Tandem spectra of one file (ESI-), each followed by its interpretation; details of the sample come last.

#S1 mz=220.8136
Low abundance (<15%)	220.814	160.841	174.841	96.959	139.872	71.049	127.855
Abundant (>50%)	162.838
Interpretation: Likely inorganic or metal-containing ion. Observed at 24 s. CE 40.

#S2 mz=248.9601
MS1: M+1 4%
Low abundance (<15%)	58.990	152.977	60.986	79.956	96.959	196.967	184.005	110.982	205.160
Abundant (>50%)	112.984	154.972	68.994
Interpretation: Likely inorganic or metal-containing ion. Observed at 24 s. CE 40.

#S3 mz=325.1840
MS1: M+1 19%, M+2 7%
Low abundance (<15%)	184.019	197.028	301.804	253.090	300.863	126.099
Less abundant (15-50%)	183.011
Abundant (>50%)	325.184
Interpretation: [M-H]- of C18H30O3S; a weak lead is 4-dodecan-6-ylbenzenesulfonic acid, CCCCCCC(CCCCC)c1ccc(S(=O)(=O)O)cc1 or something close to it. Observed at 24 s. CE 40.
Fragment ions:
- 325.184 precursor
- 197.028 C9H9O3S-
- 183.011 C8H7O3S-
Candidates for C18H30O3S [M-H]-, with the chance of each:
- 4-dodecan-3-ylbenzenesulfonic acid, CCCCCCCCCC(CC)c1ccc(S(=O)(=O)O)cc1 (0.30)
- 4-dodecan-2-ylbenzenesulfonic acid, CCCCCCCCCCC(C)c1ccc(S(=O)(=O)O)cc1 (0.09)
- 4-dodecan-6-ylbenzenesulfonic acid, CCCCCCC(CCCCC)c1ccc(S(=O)(=O)O)cc1 (0.03)
- 4-(4,6,8-trimethylnonan-3-yl)benzenesulfonic acid, CCC(c1ccc(S(=O)(=O)O)cc1)C(C)CC(C)CC(C)C (0.03)
- none of these (0.55)

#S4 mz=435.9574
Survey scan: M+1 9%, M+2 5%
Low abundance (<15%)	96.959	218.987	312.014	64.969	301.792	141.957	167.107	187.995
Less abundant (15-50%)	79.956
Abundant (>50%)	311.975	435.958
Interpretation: Likely inorganic or metal-containing ion. Observed at 24 s. CE 40.

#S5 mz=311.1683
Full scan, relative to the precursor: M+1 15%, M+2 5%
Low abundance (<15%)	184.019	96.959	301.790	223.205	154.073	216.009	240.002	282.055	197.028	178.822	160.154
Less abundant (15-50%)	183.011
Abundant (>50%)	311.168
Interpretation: Likely formula C17H28O3S ([M-H]-, ion C17H27O3S-). A better scan would help confirm this. Observed at 24 s. CE 40.
Fragment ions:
- 311.168 precursor
- 184.019 C8H8O3S-•
- 183.011 C8H7O3S-
Candidates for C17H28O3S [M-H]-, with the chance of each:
- 4-undecan-6-ylbenzenesulfonic acid, CCCCCC(CCCCC)c1ccc(S(=O)(=O)O)cc1 (0.06)
- 4-undecan-3-ylbenzenesulfonic acid, CCCCCCCCC(CC)c1ccc(S(=O)(=O)O)cc1 (0.03)
- C11-LAS, CCCCCCC(CCCC)c1ccc(S(=O)(=O)O)cc1 (0.03)
- none of these (0.88)

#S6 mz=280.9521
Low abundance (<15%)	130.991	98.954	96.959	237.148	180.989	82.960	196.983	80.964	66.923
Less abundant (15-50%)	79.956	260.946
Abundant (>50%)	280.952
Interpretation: Likely inorganic or metal-containing ion. The spectrum may be mixed. Observed at 25 s. CE 40.

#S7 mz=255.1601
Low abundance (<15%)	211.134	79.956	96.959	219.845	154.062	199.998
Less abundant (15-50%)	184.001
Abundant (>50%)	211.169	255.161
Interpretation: Ion formula probably C14H23O4-. A better scan would help confirm this. The spectrum may be mixed. Observed at 25 s. CE 40.
Fragment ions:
- 255.161 precursor
- 211.169 C13H23O2- (loss of CO2)
- 211.134 C12H19O3- (loss of C2H4O)

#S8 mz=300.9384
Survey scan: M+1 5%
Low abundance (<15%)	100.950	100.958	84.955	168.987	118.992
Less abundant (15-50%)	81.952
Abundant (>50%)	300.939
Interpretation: Likely inorganic or metal-containing ion. Observed at 25 s. CE 40.

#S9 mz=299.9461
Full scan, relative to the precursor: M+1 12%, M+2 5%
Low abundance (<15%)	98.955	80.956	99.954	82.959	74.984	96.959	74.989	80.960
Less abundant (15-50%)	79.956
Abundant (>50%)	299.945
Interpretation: Likely inorganic or metal-containing ion. Observed at 25 s. CE 40.

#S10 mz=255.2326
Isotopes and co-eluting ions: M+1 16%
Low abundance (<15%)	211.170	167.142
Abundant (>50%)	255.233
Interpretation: Likely formula C16H32O2 ([M-H]-, ion C16H31O2-). A better scan would help confirm this. Observed at 25 s. CE 40.
Fragment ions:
- 255.233 precursor
- 211.170 C13H23O2- (loss of C3H8)

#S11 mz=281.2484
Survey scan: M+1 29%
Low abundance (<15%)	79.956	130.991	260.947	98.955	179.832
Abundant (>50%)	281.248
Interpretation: Ion formula probably C18H33O2-. A better scan would help confirm this. Observed at 26 s. CE 40.

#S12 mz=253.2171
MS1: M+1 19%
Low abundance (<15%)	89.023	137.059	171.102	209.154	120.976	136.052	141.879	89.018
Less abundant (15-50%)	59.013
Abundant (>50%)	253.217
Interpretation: The ion is C16H29O2-. A better scan would help confirm this. Observed at 26 s. CE 40.

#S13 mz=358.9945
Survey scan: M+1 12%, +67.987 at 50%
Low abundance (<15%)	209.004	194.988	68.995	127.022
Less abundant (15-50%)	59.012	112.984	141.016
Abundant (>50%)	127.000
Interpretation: Reads as salt cluster ion (C8H9O8F3Na3-). Observed at 26 s. CE 40.

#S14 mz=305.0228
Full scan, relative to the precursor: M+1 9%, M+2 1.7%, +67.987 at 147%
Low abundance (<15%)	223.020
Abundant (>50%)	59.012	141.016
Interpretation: Reads as salt cluster ion (C8H12O8Na3-). Observed at 26 s. CE 40.

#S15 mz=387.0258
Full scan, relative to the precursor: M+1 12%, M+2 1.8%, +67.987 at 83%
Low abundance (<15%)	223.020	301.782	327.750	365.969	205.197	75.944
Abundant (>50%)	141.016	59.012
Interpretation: Reads as salt cluster ion (C10H15O10Na4-). Observed at 26 s. CE 40.

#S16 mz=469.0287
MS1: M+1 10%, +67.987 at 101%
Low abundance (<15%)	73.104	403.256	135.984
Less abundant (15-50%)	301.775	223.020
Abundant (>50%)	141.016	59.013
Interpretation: Reads as salt cluster ion (C12H18O12Na5-). Observed at 27 s. CE 40.

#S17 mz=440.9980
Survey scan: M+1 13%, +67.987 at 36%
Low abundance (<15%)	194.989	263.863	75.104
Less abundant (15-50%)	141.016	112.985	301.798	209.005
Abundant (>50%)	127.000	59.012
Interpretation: Reads as salt cluster ion (C10H12O10F3Na4-). Observed at 27 s. CE 40.

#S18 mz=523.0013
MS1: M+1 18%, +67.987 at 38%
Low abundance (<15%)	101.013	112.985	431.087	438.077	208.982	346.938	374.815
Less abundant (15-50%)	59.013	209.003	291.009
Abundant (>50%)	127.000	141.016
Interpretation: Reads as salt cluster ion (C12H15O12F3Na5-). A better scan would help confirm this. Observed at 27 s. CE 40.

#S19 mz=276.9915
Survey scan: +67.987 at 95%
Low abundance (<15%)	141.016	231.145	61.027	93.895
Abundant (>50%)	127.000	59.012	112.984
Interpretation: Reads as magnesium adduct ion (MgC15H6O2Cl-). Observed at 27 s. CE 40.

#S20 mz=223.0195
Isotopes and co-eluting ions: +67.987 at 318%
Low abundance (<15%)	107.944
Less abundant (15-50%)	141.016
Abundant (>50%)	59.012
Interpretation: Reads as salt cluster ion (C6H9O6Na2-). Observed at 27 s. CE 40.

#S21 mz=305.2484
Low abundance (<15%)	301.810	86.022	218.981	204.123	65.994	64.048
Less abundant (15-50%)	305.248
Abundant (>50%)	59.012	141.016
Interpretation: Ion formula probably C20H33O2-. A better scan would help confirm this. The spectrum may be mixed. Observed at 27 s. CE 40.

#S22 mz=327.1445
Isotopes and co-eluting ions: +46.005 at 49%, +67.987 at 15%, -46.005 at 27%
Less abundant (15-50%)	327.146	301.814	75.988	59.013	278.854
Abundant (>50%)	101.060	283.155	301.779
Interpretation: Ion formula probably C16H23O7-. A better scan would help confirm this. Observed at 29 s. CE 40.
Fragment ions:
- 327.146 precursor
- 283.155 C15H23O5- (loss of CO2)
- 101.060 C5H9O2-
- 59.013 C2H3O2-

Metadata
Species: Homo sapiens; Rickettsia parkeri
Acquired on: Thermo Q Exactive HF hybrid Orbitrap
Strain: A549
Time: 4 days
Treatment: Rickettsia parkeri infection
Material: A549 cells
Project: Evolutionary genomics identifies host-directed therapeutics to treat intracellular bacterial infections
